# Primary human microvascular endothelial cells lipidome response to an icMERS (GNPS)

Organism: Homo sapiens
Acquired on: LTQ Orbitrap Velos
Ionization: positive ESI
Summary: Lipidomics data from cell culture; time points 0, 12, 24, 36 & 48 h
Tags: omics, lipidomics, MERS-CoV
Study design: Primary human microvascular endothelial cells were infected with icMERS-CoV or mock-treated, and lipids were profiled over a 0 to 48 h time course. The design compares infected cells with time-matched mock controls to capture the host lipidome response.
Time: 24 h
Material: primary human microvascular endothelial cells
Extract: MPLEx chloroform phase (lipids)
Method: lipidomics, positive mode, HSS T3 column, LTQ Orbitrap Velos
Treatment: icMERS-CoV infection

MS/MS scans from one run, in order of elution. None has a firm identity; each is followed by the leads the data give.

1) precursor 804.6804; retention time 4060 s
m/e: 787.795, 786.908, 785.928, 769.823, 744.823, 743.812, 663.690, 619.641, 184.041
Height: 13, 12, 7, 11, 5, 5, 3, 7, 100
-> Tentative composition C46H95NO7P+. This scan alone may not settle the call.

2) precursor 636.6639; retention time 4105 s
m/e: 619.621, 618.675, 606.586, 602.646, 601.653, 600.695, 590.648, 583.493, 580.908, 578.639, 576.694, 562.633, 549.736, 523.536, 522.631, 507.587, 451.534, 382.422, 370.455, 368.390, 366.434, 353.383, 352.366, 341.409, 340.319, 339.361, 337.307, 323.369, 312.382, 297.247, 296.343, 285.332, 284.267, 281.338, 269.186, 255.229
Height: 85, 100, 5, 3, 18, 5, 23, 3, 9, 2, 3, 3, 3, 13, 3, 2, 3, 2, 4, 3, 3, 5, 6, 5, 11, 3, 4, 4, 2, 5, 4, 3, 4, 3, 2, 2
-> Tentative composition C42H86NO2+. This scan alone may not settle the call.

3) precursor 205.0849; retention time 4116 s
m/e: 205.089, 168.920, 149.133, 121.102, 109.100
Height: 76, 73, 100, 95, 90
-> Tentative composition C12H13O3+.

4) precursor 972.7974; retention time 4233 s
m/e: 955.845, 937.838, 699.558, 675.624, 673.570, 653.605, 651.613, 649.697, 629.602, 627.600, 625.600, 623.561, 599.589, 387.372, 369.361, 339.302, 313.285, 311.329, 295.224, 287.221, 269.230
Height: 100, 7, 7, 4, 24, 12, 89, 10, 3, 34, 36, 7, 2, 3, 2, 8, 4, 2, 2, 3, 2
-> Tentative composition C63H106NO6+.

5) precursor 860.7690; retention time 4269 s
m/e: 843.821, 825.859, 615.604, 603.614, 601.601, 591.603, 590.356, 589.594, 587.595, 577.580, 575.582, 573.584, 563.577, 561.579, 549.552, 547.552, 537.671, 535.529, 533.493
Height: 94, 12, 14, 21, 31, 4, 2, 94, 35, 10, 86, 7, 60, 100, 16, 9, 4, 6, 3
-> Tentative composition C54H102NO6+. This scan alone may not settle the call.

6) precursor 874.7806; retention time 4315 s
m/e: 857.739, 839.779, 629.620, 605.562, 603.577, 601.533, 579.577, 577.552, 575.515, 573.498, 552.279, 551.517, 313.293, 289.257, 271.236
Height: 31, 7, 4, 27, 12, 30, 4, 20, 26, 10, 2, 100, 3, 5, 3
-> Tentative composition C55H104NO6+.

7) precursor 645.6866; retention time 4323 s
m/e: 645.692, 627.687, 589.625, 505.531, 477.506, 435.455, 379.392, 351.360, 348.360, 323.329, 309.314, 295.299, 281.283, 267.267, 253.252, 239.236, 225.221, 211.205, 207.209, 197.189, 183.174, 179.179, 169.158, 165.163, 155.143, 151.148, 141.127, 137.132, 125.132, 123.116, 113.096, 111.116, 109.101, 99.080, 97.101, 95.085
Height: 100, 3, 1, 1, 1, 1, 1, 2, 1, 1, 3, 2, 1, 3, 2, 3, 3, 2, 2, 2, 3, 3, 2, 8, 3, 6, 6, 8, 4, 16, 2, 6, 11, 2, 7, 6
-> Fragments with one fitting formula: 169.158 C11H21O+, 165.163 C12H21+, 155.143 C10H19O+, 151.148 C11H19+, 141.127 C9H17O+, 137.132 C10H17+, 125.132 C9H17+, 123.116 C9H15+, 113.096 C7H13O+, 111.116 C8H15+, 109.101 C8H13+, 99.080 C6H11O+, 97.101 C7H13+, 95.085 C7H11+. Formula candidates: C45H89O+ (score 0.44, explains 96%). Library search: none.

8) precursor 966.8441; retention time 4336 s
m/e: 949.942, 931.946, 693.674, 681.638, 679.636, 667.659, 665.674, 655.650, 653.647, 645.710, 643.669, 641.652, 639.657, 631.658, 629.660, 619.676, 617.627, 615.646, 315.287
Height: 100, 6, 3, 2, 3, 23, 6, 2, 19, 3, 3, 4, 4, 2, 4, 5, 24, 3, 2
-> Tentative composition C62H112NO6+. Much of the strong signal is not assigned to this ion.

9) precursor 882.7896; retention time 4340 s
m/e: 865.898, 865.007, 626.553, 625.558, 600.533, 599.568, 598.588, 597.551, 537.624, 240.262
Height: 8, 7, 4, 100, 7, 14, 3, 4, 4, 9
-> Tentative composition C57H104NO5+. This scan alone may not settle the call.

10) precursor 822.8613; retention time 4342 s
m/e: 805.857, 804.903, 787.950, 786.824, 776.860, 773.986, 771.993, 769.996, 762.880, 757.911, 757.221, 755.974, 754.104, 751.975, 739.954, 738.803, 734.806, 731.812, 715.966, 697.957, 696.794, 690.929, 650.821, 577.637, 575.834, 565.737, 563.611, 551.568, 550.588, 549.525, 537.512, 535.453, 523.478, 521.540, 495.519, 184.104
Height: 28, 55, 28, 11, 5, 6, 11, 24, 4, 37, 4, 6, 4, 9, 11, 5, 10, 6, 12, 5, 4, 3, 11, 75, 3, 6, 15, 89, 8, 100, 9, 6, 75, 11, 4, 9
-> Tentative composition C54H112NO3+. This ion alone may not settle the call.

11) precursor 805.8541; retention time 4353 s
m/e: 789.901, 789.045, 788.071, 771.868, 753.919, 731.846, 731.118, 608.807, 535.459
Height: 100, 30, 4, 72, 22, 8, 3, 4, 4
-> Tentative composition C54H110NO2+. The selected precursor is its M+1 isotope peak.

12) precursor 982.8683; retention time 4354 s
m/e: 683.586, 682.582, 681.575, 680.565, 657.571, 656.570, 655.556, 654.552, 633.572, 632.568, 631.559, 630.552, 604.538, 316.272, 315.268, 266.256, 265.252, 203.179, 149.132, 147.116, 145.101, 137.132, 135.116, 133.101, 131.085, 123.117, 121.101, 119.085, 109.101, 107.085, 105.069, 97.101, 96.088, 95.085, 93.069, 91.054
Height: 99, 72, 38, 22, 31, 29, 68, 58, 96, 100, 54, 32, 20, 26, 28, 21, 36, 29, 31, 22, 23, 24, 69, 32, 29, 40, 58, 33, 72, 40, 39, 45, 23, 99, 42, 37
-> Ion formula C63H114NO6+; adduct and structure open. Class: Glycerolipids. The selected precursor is its M+2 isotope peak.

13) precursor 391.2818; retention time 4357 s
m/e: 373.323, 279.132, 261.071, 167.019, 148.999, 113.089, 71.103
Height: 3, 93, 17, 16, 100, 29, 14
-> Tentative composition C24H39O4+. This scan alone may not settle the call. Much of the strong signal is not assigned to this ion.

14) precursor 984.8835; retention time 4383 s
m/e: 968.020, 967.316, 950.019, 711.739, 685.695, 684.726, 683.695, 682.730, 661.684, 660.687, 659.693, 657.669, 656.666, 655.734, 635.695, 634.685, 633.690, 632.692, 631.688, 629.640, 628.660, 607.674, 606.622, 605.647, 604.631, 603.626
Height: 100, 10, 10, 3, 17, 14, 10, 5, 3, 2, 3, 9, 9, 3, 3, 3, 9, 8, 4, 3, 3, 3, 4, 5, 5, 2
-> Tentative composition C63H116NO6+. The selected precursor is its M+2 isotope peak.

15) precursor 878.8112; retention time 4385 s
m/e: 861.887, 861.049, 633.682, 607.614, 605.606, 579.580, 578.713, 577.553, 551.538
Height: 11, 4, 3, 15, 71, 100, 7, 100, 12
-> Tentative composition C55H108NO6+.
Fragment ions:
551.538 C36H71O3+
577.553 C38H73O3+

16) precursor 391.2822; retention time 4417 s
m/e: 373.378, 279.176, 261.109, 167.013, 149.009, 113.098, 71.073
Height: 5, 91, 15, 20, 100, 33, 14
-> Tentative composition C24H39O4+. Much of the strong signal is not assigned to this ion.
